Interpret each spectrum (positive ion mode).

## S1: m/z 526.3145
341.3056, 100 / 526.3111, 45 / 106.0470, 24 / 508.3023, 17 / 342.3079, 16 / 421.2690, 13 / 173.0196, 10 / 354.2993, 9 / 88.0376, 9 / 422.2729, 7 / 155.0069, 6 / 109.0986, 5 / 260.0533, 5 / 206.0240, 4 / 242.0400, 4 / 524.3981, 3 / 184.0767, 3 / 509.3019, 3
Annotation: Probably LPS 18:0, C24H48NO9P, as [M+H]+. It comes off at 502 s.
Annotated peaks: 526.3111 C24H49NO9P+ (precursor) | 508.3023 C24H47NO8P+ | 421.2690 C21H42O6P+ | 354.2993 C21H40NO3+ | 341.3056 C21H41O3+ | 173.0196 C3H10O6P+ | 88.0376 C3H6NO2+

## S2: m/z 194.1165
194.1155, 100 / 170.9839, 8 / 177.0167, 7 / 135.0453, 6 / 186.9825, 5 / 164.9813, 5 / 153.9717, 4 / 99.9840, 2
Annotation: Ion formula C11H16NO2+; adduct and structure open. A better scan would help confirm this. It comes off at 503 s.

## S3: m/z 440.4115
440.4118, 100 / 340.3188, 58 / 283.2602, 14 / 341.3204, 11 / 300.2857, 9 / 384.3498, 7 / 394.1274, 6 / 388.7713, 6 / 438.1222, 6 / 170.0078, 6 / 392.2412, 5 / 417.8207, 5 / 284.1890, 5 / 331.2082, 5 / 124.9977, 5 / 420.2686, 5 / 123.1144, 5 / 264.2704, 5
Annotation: Best ion formula, uncertain: C27H54NO3+. A better scan would help confirm this. It comes off at 510 s.
Annotated peaks: 440.4118 C27H54NO3+ (precursor) | 384.3498 C23H46NO3+ | 340.3188 C21H42NO2+ | 283.2602 C18H35O2+ | 264.2704 C18H34N+

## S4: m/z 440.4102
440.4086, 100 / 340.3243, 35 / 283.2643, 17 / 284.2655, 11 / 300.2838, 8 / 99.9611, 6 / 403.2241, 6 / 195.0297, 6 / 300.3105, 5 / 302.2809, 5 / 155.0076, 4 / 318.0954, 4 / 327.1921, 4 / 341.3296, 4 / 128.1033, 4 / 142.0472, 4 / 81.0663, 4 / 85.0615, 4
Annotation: Best ion formula, uncertain: C27H54NO3+. It comes off at 511 s.

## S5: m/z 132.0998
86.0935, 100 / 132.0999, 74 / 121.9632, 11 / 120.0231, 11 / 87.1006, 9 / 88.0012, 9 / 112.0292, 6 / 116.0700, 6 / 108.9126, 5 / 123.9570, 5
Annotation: Mass differences fit CH2O2 to 86.0935. It comes off at 512 s.

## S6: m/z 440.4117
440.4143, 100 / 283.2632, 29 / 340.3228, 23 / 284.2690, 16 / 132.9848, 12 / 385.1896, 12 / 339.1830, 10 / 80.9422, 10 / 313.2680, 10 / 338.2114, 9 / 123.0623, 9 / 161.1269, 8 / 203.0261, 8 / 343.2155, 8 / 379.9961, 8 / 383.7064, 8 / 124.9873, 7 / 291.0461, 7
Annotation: Best ion formula, uncertain: C27H54NO3+. A better scan would help confirm this. It comes off at 512 s.

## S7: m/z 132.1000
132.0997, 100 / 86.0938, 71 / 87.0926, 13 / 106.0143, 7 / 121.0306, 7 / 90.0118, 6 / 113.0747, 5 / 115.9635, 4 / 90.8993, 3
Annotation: Mass differences fit CH2O2 to 86.0938. It comes off at 519 s.

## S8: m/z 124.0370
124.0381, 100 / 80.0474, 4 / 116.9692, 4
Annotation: C4H7NNaO2+; most likely C4H7NO2 as [M+Na]+. No structure assigned. A better scan would help confirm this. It comes off at 529 s.
Annotated peaks: 124.0381 C4H7NNaO2+ (precursor) | 80.0474 C3H7NNa+
Ranked candidates for C4H7NO2 [M+Na]+: Acetoacetamide, CC(=O)CC(N)=O (0.20) | 3-iminobutanoic acid, CC(=N)CC(=O)O (0.04) | not listed (0.76)

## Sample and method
Acquired on: maXis
Study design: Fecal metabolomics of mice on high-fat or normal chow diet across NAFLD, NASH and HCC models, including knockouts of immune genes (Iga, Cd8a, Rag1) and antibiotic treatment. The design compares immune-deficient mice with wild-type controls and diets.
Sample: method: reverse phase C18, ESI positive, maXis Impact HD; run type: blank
Study: Steatohepatitis progresses to cancer via immunosuppression of HCC directed CD8+ T cells
Tags: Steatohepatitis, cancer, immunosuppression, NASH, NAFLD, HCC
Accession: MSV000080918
